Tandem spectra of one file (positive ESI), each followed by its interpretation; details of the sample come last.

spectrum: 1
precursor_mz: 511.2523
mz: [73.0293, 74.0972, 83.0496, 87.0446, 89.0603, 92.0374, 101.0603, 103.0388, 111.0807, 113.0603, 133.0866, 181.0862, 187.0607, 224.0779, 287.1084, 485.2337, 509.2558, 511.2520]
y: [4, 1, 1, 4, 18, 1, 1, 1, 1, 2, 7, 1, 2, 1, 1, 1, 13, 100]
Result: C21H44KO11+; most likely C21H44O11 as [M+K]+. No structure assigned. This ion alone may not settle the call. Confidence 0.85. Observed at 9.0 min.

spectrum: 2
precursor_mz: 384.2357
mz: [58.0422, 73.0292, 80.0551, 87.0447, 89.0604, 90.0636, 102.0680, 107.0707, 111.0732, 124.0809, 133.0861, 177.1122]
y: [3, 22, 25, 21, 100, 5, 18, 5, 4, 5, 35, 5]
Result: Small ions: 89.0604 C4H9O2+, 87.0447 C4H7O2+, 73.0292 C3H5O2+. Possible markers: 89.0604 (polyethylene glycol unit). Observed at 9.1 min.

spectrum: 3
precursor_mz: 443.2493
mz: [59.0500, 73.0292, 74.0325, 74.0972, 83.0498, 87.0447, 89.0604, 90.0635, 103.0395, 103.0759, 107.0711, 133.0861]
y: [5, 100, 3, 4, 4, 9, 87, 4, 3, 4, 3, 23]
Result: Assigned ions: 89.0604 C4H9O2+, 87.0447 C4H7O2+, 73.0292 C3H5O2+, 59.0500 C3H7O+. C19H39O11+; most likely C19H38O11 as [M+H]+. No structure assigned. Confidence 0.75. Observed at 9.1 min.
Candidates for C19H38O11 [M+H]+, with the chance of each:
  O=COCCOCCOCCOCCOCCOCCOCCOCCOCCO (in silico): 0.17
  O=C(O)CCOCCOCCOCCOCCOCCOCCOCCOCCO: 0.05
  other: 0.78

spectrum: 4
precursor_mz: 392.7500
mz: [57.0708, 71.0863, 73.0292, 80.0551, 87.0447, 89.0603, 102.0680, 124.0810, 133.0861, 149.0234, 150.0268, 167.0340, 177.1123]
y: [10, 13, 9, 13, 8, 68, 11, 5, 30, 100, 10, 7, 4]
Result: Small ions: 89.0603 C4H9O2+, 71.0863 C5H11+, 57.0708 C4H9+. Possible markers: 89.0603 (polyethylene glycol unit). Observed at 9.1 min.

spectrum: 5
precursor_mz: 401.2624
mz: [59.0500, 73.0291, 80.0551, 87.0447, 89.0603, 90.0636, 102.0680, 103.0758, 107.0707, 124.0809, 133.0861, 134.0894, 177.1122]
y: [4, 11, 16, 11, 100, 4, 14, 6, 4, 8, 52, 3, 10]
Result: Small ions: 89.0603 C4H9O2+, 87.0447 C4H7O2+, 73.0291 C3H5O2+. Possible markers: 89.0603 (polyethylene glycol unit). Observed at 9.1 min.

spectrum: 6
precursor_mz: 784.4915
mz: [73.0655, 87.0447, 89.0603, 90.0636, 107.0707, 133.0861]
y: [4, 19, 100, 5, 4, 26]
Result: Assigned ions: 89.0603 C4H9O2+, 87.0447 C4H7O2+. [M+NH4]+ of C34H70O18, probably HO-PEG17-OH, OCCOCCOCCOCCOCCOCCOCCOCCOCCOCCOCCOCCOCCOCCOCCOCCOCCO. Likely class: Organooxygen compounds. Confidence 0.87. Observed at 9.1 min.
Candidates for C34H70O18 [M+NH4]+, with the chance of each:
  HO-PEG17-OH, OCCOCCOCCOCCOCCOCCOCCOCCOCCOCCOCCOCCOCCOCCOCCOCCOCCO: 0.87
  other: 0.13

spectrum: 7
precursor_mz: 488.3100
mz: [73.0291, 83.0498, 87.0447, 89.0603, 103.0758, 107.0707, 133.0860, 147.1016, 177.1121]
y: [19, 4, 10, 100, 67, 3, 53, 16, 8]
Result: Small ions: 103.0758 C5H11O2+, 89.0603 C4H9O2+, 73.0291 C3H5O2+. Possible markers: 89.0603 (polyethylene glycol unit). Observed at 9.1 min.

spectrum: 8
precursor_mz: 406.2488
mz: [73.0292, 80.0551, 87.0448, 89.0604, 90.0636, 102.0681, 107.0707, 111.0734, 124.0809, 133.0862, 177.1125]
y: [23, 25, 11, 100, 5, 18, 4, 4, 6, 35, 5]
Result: Small ions: 89.0604 C4H9O2+, 87.0448 C4H7O2+, 73.0292 C3H5O2+. Possible markers: 89.0604 (polyethylene glycol unit). Observed at 9.1 min.

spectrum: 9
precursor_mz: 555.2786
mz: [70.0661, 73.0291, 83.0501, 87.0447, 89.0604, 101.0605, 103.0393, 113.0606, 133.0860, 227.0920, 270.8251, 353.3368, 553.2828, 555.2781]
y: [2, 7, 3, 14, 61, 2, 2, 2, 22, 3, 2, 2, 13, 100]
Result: Best ion formula, uncertain: C23H48KO12+. This ion alone may not settle the call. Confidence 0.57. Observed at 9.1 min.

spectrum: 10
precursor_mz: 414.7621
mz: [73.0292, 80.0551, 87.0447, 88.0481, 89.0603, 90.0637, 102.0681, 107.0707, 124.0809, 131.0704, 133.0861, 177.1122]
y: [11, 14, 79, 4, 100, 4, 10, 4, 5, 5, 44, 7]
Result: Small ions: 89.0603 C4H9O2+, 87.0447 C4H7O2+, 73.0292 C3H5O2+. Possible markers: 89.0603 (polyethylene glycol unit). Observed at 9.2 min.

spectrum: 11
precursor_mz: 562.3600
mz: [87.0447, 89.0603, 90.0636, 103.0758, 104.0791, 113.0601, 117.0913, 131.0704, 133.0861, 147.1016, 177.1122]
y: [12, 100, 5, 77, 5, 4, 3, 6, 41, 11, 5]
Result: Candidate ion formulas, none certain: C28H52NO10+ (87% of fragment height). Assuming C28H52NO10+: main product ions: 177.1122 C8H17O4+, 147.1016 C7H15O3+, 131.0704 C6H11O3+, 103.0758 C5H11O2+, 89.0603 C4H9O2+, 87.0447 C4H7O2+. Observed at 9.2 min.

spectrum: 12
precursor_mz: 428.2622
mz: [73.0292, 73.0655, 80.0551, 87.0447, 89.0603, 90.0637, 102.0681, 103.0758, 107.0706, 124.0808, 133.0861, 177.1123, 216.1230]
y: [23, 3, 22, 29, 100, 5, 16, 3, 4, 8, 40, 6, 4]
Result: Candidate ion formulas, none certain: C20H39NNaO7+ (79% of fragment height). Small ions: 89.0603 C4H9O2+, 87.0447 C4H7O2+, 73.0292 C3H5O2+. Possible markers: 89.0603 (polyethylene glycol unit). Observed at 9.2 min.

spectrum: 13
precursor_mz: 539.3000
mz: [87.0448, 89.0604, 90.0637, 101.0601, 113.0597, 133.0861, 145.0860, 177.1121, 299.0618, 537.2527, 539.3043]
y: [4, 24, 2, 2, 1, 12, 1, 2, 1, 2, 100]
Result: Candidate ion formulas, none certain: C32H43O7+ (70% of fragment height). Assuming C32H43O7+: fragment formulas: 145.0860 C7H13O3+, 113.0597 C6H9O2+, 101.0601 C5H9O2+, 87.0448 C4H7O2+. Observed at 9.2 min.

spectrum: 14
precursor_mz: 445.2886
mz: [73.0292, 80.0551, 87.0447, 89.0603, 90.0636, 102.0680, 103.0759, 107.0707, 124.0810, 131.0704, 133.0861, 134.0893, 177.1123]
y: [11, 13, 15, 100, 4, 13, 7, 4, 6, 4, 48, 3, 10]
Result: Small ions: 89.0603 C4H9O2+, 87.0447 C4H7O2+, 73.0292 C3H5O2+. Possible markers: 89.0603 (polyethylene glycol unit). Observed at 9.2 min.

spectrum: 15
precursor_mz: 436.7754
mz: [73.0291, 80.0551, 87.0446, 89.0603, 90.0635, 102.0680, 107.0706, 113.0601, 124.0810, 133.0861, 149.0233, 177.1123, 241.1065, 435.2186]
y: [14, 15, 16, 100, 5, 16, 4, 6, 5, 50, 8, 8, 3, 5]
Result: Small ions: 89.0603 C4H9O2+, 87.0446 C4H7O2+, 73.0291 C3H5O2+. Possible markers: 89.0603 (polyethylene glycol unit). Observed at 9.2 min.

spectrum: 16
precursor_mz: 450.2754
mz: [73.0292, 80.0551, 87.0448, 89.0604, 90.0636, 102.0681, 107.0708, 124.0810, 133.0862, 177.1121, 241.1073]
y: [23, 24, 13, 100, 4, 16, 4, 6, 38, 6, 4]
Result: Small ions: 89.0604 C4H9O2+, 87.0448 C4H7O2+, 73.0292 C3H5O2+. Possible markers: 89.0604 (polyethylene glycol unit). Observed at 9.2 min.

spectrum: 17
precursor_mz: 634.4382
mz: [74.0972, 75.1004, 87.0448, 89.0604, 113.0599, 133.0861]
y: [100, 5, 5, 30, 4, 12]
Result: Candidate ion formulas, none certain: C33H64NO8S+ (93% of fragment height). Small ions: 89.0604 C4H9O2+, 87.0448 C4H7O2+, 74.0972 C4H12N+. Possible markers: 89.0604 (polyethylene glycol unit). Observed at 9.2 min.

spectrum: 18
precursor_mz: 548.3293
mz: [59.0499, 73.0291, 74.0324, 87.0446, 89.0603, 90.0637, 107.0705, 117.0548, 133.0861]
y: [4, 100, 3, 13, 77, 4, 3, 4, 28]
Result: Peaks explained: 89.0603 C4H9O2+, 87.0446 C4H7O2+, 73.0291 C3H5O2+. C23H50NO13+; most likely C23H46O13 as [M+NH4]+. No structure assigned. Likely class: Carboxylic acids and derivatives. Confidence 0.87. Observed at 9.3 min.
Candidates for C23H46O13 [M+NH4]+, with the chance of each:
  O=COCCOCCOCCOCCOCCOCCOCCOCCOCCOCCOCCO (in silico): 0.20
  other: 0.80

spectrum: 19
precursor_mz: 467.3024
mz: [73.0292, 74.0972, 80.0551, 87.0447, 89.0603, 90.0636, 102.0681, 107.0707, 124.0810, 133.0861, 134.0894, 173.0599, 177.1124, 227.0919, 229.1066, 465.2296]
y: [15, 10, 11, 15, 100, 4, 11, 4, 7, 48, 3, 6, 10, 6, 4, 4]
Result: Small ions: 89.0603 C4H9O2+, 87.0447 C4H7O2+, 73.0292 C3H5O2+. Possible markers: 89.0603 (polyethylene glycol unit). Observed at 9.3 min.

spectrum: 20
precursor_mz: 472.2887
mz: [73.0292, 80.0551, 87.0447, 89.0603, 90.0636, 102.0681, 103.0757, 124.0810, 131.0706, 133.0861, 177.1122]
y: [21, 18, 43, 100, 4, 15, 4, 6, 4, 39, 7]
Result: Candidate ion formulas, none certain: C24H42NO8+ (80% of fragment height). Small ions: 89.0603 C4H9O2+, 87.0447 C4H7O2+, 73.0292 C3H5O2+. Possible markers: 89.0603 (polyethylene glycol unit). Observed at 9.3 min.

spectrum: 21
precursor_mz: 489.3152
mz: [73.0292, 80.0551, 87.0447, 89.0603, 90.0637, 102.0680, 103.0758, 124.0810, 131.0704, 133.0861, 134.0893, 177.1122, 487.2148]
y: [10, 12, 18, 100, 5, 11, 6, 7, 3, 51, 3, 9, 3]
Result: Small ions: 89.0603 C4H9O2+, 87.0447 C4H7O2+, 73.0292 C3H5O2+. Possible markers: 89.0603 (polyethylene glycol unit). Observed at 9.3 min.

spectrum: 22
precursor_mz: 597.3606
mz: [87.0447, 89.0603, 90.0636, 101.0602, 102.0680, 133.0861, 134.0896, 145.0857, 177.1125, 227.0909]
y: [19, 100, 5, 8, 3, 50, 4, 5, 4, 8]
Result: Small ions: 101.0602 C5H9O2+, 89.0603 C4H9O2+, 87.0447 C4H7O2+. Possible markers: 89.0603 (polyethylene glycol unit). Observed at 9.3 min.

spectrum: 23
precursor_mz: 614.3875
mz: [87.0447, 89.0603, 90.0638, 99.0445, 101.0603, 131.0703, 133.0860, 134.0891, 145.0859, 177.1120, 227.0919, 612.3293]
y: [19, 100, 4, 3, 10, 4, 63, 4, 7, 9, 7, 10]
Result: Small ions: 101.0603 C5H9O2+, 89.0603 C4H9O2+, 87.0447 C4H7O2+. Possible markers: 89.0603 (polyethylene glycol unit). Observed at 9.3 min.

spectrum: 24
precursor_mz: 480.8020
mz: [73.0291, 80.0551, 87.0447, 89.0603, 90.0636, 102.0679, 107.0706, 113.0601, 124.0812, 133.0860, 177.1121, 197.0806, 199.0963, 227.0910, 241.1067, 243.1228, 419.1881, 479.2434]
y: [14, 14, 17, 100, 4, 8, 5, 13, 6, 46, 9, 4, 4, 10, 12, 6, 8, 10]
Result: Small ions: 89.0603 C4H9O2+, 87.0447 C4H7O2+, 73.0291 C3H5O2+. Possible markers: 89.0603 (polyethylene glycol unit). Observed at 9.3 min.

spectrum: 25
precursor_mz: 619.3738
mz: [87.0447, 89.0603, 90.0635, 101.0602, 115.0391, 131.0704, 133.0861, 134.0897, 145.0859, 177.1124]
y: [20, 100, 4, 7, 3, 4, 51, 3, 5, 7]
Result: Small ions: 101.0602 C5H9O2+, 89.0603 C4H9O2+, 87.0447 C4H7O2+. Possible markers: 89.0603 (polyethylene glycol unit). Observed at 9.4 min.

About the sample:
Organism: Theonella swinhoei
Acquired on: Q Exactive
Strain: yellow chemotype
Data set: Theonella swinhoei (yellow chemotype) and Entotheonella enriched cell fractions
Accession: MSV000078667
